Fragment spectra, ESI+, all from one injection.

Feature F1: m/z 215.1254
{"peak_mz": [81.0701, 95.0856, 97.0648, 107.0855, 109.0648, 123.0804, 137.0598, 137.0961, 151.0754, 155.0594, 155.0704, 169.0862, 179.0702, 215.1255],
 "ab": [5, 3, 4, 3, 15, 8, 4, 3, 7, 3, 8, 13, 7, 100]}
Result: Likely formula C9H20O4 ([M+Na]+, ion C9H20NaO4+). Another ion of the same compound would help confirm this. (p = 0.84). Retention time: 2.8 min.
Peak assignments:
215.1255 C9H20NaO4+ (precursor)
137.0961 C9H13O+ (loss of H7NaO3)
109.0648 C7H9O+
107.0855 C8H11+
97.0648 C6H9O+
95.0856 C7H11+
81.0701 C6H9+

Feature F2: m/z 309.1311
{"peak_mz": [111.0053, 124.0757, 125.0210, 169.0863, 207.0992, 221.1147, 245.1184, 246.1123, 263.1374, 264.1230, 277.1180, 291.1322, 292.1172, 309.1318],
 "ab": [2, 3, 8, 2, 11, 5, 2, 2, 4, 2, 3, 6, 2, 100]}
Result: Likely formula C14H22O6 ([M+Na]+, ion C14H22NaO6+). Another ion of the same compound would help confirm this. (p = 0.84). Retention time: 2.9 min.
Peak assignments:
309.1318 C14H22NaO6+ (precursor)
221.1147 C11H18NaO3+ (loss of C3H4O3)
207.0992 C10H16NaO3+
169.0863 C9H13O3+
125.0210 C4H6NaO3+
111.0053 C3H4NaO3+

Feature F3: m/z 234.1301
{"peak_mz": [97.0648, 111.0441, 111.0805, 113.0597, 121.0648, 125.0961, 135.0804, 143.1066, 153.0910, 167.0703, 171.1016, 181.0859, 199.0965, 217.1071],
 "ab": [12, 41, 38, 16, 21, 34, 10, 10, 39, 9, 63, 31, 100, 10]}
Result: No confident formula. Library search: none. Retention time: 2.9 min.

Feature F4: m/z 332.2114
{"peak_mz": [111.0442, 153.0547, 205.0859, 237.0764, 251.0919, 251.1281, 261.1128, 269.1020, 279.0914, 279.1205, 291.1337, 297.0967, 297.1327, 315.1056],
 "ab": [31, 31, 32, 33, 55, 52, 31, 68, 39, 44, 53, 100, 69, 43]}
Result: Small ions: 111.0442 C6H7O2+. No confident formula. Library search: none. Retention time: 2.9 min.

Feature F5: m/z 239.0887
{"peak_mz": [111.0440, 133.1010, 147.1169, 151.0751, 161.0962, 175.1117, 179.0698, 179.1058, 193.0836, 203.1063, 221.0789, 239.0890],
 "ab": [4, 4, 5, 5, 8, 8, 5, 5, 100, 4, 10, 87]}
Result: Likely formula C10H16O5 ([M+Na]+, ion C10H16NaO5+). (p = 0.89). Retention time: 2.9 min.
Peak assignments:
239.0890 C10H16NaO5+ (precursor)
221.0789 C10H14NaO4+ (loss of H2O)
193.0836 C9H14NaO3+ (loss of CH2O2)
179.0698 C10H11O3+ (loss of H5NaO2)
151.0751 C9H11O2+ (loss of CH5NaO3)
111.0440 C6H7O2+

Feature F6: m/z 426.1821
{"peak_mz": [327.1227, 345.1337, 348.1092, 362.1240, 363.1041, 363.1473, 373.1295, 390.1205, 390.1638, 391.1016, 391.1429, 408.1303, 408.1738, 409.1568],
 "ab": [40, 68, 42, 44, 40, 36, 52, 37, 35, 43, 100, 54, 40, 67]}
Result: Reads as iron adduct ion (FeC17H35N2O5Na+). (p = 0.62). Retention time: 3.0 min.

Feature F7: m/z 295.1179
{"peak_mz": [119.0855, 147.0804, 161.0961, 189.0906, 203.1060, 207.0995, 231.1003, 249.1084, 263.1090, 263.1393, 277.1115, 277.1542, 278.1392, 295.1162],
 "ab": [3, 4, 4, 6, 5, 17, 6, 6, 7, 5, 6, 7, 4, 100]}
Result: Mass differences fit C6H8O6 to 119.0855. Small ions: 119.0855 C9H11+. No confident formula. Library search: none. Retention time: 3.0 min.

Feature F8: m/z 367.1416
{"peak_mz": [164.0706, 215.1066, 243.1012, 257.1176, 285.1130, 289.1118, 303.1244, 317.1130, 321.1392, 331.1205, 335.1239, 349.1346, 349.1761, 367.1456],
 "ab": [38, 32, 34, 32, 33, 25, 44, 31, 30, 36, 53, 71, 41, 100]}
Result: Mass differences fit 2 H2O to 331.1205. No confident formula. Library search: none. Retention time: 3.0 min.

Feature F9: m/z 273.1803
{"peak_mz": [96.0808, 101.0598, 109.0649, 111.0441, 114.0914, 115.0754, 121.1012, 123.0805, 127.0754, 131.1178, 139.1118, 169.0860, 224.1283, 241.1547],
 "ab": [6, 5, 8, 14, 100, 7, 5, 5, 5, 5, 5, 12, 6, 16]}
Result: Tentatively 5-(6-acetamidohexanoylamino)pentanoic acid, CC(=O)NCCCCCC(=O)NCCCCC(=O)O or a related isomer (C13H24N2O4, [M+H]+). Likely class: Fatty Acyls. (p = 0.51). Retention time: 3.0 min.
Peak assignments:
241.1547 C12H21N2O3+ (loss of CH4O)
224.1283 C12H18NO3+ (loss of CH7NO)
169.0860 C9H13O3+
139.1118 C9H15O+
131.1178 C6H15N2O+
127.0754 C7H11O2+
115.0754 C6H11O2+
114.0914 C6H12NO+
111.0441 C6H7O2+
109.0649 C7H9O+
101.0598 C5H9O2+
96.0808 C6H10N+

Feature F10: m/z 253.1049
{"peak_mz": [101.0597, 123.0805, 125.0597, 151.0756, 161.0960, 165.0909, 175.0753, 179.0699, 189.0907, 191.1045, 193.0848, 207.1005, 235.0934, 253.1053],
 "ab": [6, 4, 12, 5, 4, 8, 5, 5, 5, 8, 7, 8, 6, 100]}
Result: Best ion formula, uncertain: C11H18NaO5+. (p = 0.54). Retention time: 3.1 min.
Peak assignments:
253.1053 C11H18NaO5+ (precursor)
235.0934 C11H16NaO4+ (loss of H2O)
191.1045 C10H16NaO2+ (loss of CH2O3)
179.0699 C10H11O3+ (loss of CH7NaO2)
175.0753 C11H11O2+ (loss of H7NaO3)
165.0909 C10H13O2+ (loss of CH5NaO3)
161.0960 C11H13O+ (loss of H5NaO4)
151.0756 C9H11O2+
125.0597 C7H9O2+
101.0597 C5H9O2+

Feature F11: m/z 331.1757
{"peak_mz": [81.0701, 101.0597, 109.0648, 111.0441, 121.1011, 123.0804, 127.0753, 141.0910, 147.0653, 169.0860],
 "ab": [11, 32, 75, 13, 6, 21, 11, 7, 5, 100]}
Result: Best ion formula, uncertain: C16H27O7+. (p = 0.82). Retention time: 3.1 min.
Peak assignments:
169.0860 C9H13O3+
147.0653 C6H11O4+
141.0910 C8H13O2+
127.0753 C7H11O2+
111.0441 C6H7O2+
109.0648 C7H9O+
101.0597 C5H9O2+
81.0701 C6H9+

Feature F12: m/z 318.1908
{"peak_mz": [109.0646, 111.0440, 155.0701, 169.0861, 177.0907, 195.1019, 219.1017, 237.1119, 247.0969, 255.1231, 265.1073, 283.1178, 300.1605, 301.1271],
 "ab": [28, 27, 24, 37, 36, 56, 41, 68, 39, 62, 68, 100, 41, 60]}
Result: Best ion formula, uncertain: C15H28NO6+. (p = 0.54). Retention time: 3.1 min.
Peak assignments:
255.1231 C13H19O5+ (loss of C2H9NO)
237.1119 C13H17O4+ (loss of C2H11NO2)
219.1017 C13H15O3+ (loss of C2H13NO3)
169.0861 C9H13O3+
155.0701 C8H11O3+
111.0440 C6H7O2+
109.0646 C7H9O+

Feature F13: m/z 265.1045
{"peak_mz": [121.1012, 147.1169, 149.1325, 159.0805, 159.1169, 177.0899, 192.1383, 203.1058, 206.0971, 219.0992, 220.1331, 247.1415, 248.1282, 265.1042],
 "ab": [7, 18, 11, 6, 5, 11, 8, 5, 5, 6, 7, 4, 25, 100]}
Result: Best ion formula, uncertain: C12H18NaO5+. (p = 0.59). Retention time: 3.2 min.
Peak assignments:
265.1042 C12H18NaO5+ (precursor)
219.0992 C11H16NaO3+ (loss of CH2O2)
159.0805 C11H11O+
147.1169 C11H15+

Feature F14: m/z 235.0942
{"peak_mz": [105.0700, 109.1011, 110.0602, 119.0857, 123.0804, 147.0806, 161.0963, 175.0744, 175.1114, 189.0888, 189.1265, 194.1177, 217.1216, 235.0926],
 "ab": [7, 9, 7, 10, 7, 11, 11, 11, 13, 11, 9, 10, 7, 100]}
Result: Mass differences fit CH2O2 to 189.0888. Small ions: 119.0857 C9H11+, 110.0602 C6H8NO+, 109.1011 C8H13+, 105.0700 C8H9+. No confident formula. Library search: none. Retention time: 3.2 min.

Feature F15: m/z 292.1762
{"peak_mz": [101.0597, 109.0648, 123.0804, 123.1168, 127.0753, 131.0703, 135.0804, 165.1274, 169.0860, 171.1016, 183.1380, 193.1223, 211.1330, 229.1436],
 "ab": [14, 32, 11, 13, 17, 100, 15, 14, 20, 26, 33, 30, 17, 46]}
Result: Likely formula C13H22O6 ([M+NH4]+, ion C13H26NO6+). (p = 0.86). Retention time: 3.3 min.
Peak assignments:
229.1436 C12H21O4+ (loss of CH5NO2)
211.1330 C12H19O3+ (loss of CH7NO3)
193.1223 C12H17O2+ (loss of CH9NO4)
183.1380 C11H19O2+
171.1016 C9H15O3+
165.1274 C11H17O+
135.0804 C9H11O+
131.0703 C6H11O3+
127.0753 C7H11O2+
123.1168 C9H15+
109.0648 C7H9O+
101.0597 C5H9O2+

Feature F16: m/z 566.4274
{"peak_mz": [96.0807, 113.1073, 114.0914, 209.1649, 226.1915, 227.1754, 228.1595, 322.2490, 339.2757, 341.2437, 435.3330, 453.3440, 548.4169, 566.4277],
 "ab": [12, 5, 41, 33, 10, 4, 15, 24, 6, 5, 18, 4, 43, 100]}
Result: Tentatively O=C1CCCCCNC(=O)CCCCCNC(=O)CCCCCNC(=O)CCCCCNC(=O)CCCCCN1 (C30H55N5O5, [M+H]+). (p = 0.58). Retention time: 3.4 min.
Peak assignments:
566.4277 C30H56N5O5+ (precursor)
548.4169 C30H54N5O4+ (loss of H2O)
453.3440 C24H45N4O4+
435.3330 C24H43N4O3+
341.2437 C18H33N2O4+
339.2757 C18H35N4O2+
322.2490 C18H32N3O2+
228.1595 C12H22NO3+
227.1754 C12H23N2O2+
226.1915 C12H24N3O+
209.1649 C12H21N2O+
114.0914 C6H12NO+
113.1073 C6H13N2+
96.0807 C6H10N+
Ranked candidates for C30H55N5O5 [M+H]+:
O=C1CCCCCNC(=O)CCCCCNC(=O)CCCCCNC(=O)CCCCCNC(=O)CCCCCN1 (0.58)
not listed (0.42)

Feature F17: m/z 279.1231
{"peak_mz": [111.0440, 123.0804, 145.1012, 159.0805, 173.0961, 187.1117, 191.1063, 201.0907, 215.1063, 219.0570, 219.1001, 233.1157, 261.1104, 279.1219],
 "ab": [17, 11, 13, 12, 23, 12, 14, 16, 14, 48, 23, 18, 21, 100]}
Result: Ion formula C15H19O5+; adduct and structure open. (p = 1.00). Retention time: 3.5 min.
Peak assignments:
279.1219 C15H19O5+ (precursor)
215.1063 C14H15O2+ (loss of CH2O2 + H2O)
201.0907 C13H13O2+ (loss of C2H6O3)
191.1063 C12H15O2+ (loss of C3H4O3)
187.1117 C13H15O+ (loss of C2H4O4)
173.0961 C12H13O+
159.0805 C11H11O+
145.1012 C11H13+
111.0440 C6H7O2+

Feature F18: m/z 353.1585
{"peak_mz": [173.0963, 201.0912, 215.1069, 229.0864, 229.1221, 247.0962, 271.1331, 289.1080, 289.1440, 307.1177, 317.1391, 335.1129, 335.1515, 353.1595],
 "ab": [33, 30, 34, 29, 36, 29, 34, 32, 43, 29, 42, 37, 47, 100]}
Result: Likely formula C18H24O7 ([M+H]+, ion C18H25O7+). A better scan would help confirm this. (p = 0.83). Retention time: 3.5 min.
Peak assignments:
353.1595 C18H25O7+ (precursor)
317.1391 C18H21O5+ (loss of 2 H2O)
307.1177 C16H19O6+ (loss of C2H6O)
289.1440 C17H21O4+ (loss of CH2O2 + H2O)
289.1080 C16H17O5+ (loss of C2H8O2)
271.1331 C17H19O3+ (loss of CH6O4)
247.0962 C14H15O4+
229.1221 C15H17O2+
215.1069 C14H15O2+
201.0912 C13H13O2+
173.0963 C12H13O+

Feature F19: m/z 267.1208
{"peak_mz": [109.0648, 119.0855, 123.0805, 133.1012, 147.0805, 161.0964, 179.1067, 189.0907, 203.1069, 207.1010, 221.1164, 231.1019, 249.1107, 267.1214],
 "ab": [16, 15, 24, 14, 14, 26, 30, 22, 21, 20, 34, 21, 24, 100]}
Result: Best ion formula, uncertain: C12H20NaO5+. (p = 0.61). Retention time: 3.5 min.
Peak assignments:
267.1214 C12H20NaO5+ (precursor)
249.1107 C12H18NaO4+ (loss of H2O)
207.1010 C12H15O3+ (loss of H5NaO2)
189.0907 C12H13O2+ (loss of H7NaO3)
179.1067 C11H15O2+ (loss of CH5NaO3)
161.0964 C11H13O+
147.0805 C10H11O+
133.1012 C10H13+
119.0855 C9H11+
109.0648 C7H9O+

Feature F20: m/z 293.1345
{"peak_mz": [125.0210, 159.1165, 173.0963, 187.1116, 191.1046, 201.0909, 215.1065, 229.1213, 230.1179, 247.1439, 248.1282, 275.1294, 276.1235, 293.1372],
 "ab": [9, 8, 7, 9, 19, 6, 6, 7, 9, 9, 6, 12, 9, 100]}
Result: Best ion formula, uncertain: C14H22NaO5+. Another ion of the same compound would help confirm this. (p = 0.71). Retention time: 3.6 min.
Peak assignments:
293.1372 C14H22NaO5+ (precursor)
215.1065 C14H15O2+ (loss of H7NaO3)
201.0909 C13H13O2+ (loss of CH9NaO3)
191.1046 C10H16NaO2+
187.1116 C13H15O+
173.0963 C12H13O+
159.1165 C12H15+
125.0210 C4H6NaO3+

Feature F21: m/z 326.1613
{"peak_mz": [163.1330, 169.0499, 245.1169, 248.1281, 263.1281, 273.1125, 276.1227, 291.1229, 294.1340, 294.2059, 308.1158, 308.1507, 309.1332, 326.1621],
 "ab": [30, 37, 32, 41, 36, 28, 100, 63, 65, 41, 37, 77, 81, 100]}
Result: Mass differences fit H2O to 308.1507. Candidate ion formulas, none certain: C16H24NO6+ 0.66. Assuming C16H24NO6+: fragments: 309.1332 C16H21O6+, 308.1507 C16H22NO5+, 294.1340 C15H20NO5+, 291.1229 C16H19O5+, 276.1227 C15H18NO4+, 273.1125 C16H17O4+, 263.1281 C15H19O4+, 248.1281 C14H18NO3+, 245.1169 C15H17O3+, 169.0499 C8H9O4+, 163.1330 C8H19O3+. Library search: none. Retention time: 3.6 min.

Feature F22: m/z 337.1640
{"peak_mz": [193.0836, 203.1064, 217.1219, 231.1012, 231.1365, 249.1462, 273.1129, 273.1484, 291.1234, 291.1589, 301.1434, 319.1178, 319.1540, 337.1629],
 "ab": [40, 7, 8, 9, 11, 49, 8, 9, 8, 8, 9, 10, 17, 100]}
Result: Likely formula C16H26O6 ([M+Na]+, ion C16H26NaO6+). Another ion of the same compound would help confirm this. (p = 0.72). Retention time: 3.7 min.
Peak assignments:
337.1629 C16H26NaO6+ (precursor)
249.1462 C13H22NaO3+ (loss of C3H4O3)
231.1365 C13H20NaO2+
231.1012 C14H15O3+
217.1219 C14H17O2+
203.1064 C13H15O2+
193.0836 C9H14NaO3+

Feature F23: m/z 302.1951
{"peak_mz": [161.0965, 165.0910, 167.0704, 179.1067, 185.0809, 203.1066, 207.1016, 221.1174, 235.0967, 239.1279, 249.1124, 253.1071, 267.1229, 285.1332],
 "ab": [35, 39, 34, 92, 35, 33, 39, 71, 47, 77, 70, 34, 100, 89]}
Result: Likely formula C15H24O5 ([M+NH4]+, ion C15H28NO5+). (p = 0.90). Retention time: 3.7 min.
Peak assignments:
239.1279 C13H19O4+ (loss of C2H9NO)
221.1174 C13H17O3+ (loss of C2H11NO2)
207.1016 C12H15O3+ (loss of C3H13NO2)
203.1066 C13H15O2+ (loss of C2H13NO3)
185.0809 C9H13O4+
165.0910 C10H13O2+
161.0965 C11H13O+

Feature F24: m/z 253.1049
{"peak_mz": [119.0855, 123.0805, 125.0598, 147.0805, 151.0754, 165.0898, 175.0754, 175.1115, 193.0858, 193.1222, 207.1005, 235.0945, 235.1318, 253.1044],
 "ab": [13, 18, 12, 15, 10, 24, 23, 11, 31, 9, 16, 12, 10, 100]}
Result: Likely formula C11H18O5 ([M+Na]+, ion C11H18NaO5+). Another ion of the same compound would help confirm this. (p = 0.81). Retention time: 3.8 min.
Peak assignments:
253.1044 C11H18NaO5+ (precursor)
235.0945 C11H16NaO4+ (loss of H2O)
193.0858 C11H13O3+ (loss of H5NaO2)
175.0754 C11H11O2+ (loss of H7NaO3)
151.0754 C9H11O2+
147.0805 C10H11O+
125.0598 C7H9O2+
119.0855 C9H11+

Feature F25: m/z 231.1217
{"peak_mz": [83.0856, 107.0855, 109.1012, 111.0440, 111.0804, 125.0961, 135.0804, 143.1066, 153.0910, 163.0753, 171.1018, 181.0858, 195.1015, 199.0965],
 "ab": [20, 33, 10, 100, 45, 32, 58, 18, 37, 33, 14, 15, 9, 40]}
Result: Likely formula C11H18O5 ([M+H]+, ion C11H19O5+). (p = 0.86). Retention time: 3.8 min.
Peak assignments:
199.0965 C10H15O4+ (loss of CH4O)
195.1015 C11H15O3+ (loss of 2 H2O)
181.0858 C10H13O3+ (loss of CH6O2)
171.1018 C9H15O3+ (loss of C2H4O2)
163.0753 C10H11O2+ (loss of CH8O3)
153.0910 C9H13O2+ (loss of C2H6O3)
143.1066 C8H15O2+ (loss of C3H4O3)
135.0804 C9H11O+ (loss of C2H8O4)
125.0961 C8H13O+
111.0804 C7H11O+
111.0440 C6H7O2+
109.1012 C8H13+
107.0855 C8H11+
83.0856 C6H11+

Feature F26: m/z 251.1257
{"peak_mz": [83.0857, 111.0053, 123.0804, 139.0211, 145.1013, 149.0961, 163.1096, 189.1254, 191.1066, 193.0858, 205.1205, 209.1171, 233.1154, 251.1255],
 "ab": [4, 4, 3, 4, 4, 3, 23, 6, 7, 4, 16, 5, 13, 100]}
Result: Likely formula C12H20O4 ([M+Na]+, ion C12H20NaO4+). (p = 0.79). Retention time: 3.8 min.
Peak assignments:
251.1255 C12H20NaO4+ (precursor)
233.1154 C12H18NaO3+ (loss of H2O)
209.1171 C12H17O3+ (loss of H3NaO)
205.1205 C11H18NaO2+ (loss of CH2O2)
191.1066 C12H15O2+ (loss of H5NaO2)
189.1254 C11H18NaO+ (loss of CH2O3)
163.1096 C9H16NaO+ (loss of C3H4O3)
149.0961 C10H13O+
145.1013 C11H13+
111.0053 C3H4NaO3+
83.0857 C6H11+

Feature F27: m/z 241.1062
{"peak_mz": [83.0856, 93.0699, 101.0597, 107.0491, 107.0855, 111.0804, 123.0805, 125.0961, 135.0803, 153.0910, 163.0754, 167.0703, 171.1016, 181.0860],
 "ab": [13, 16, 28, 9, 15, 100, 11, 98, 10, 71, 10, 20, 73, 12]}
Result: Likely formula C12H16O5 ([M+H]+, ion C12H17O5+). (p = 0.71). Retention time: 3.8 min.
Peak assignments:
181.0860 C10H13O3+ (loss of C2H4O2)
171.1016 C9H15O3+ (loss of C3H2O2)
167.0703 C9H11O3+ (loss of C3H6O2)
163.0754 C10H11O2+ (loss of C2H6O3)
153.0910 C9H13O2+ (loss of C3H4O3)
135.0803 C9H11O+
125.0961 C8H13O+
111.0804 C7H11O+
107.0855 C8H11+
107.0491 C7H7O+
101.0597 C5H9O2+
93.0699 C7H9+
83.0856 C6H11+

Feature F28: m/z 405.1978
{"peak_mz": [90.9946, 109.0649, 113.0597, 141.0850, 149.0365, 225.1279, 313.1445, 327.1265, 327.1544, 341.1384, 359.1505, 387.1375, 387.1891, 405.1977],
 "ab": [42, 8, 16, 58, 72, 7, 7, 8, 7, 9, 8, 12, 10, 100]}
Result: Small ions: 113.0597 C6H9O2+, 109.0649 C7H9O+. No confident formula. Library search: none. Retention time: 4.0 min.

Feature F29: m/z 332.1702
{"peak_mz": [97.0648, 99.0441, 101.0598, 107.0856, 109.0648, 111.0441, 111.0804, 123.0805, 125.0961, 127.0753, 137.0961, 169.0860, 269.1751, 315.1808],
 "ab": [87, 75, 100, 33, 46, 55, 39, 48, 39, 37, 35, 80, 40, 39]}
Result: Likely formula C15H22O7 ([M+NH4]+, ion C15H26NO7+). (p = 0.87). Retention time: 4.0 min.
Peak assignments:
169.0860 C9H13O3+
137.0961 C9H13O+
127.0753 C7H11O2+
125.0961 C8H13O+
111.0804 C7H11O+
111.0441 C6H7O2+
109.0648 C7H9O+
107.0856 C8H11+
101.0598 C5H9O2+
99.0441 C5H7O2+
97.0648 C6H9O+

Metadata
Source given for the study: environmental samples
Mass spectrometer: Q Exactive
Study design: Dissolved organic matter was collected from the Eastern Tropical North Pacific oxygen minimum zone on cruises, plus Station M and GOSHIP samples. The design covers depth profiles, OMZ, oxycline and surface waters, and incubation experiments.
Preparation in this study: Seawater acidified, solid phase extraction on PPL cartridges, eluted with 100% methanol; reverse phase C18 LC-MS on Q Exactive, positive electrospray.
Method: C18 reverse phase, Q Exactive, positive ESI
Extract: solid phase extraction (PPL), methanol
Material: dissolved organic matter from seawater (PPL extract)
Title: Lab ETNP 2017 and 2018
Tags: DOM, marine metabolomes
MassIVE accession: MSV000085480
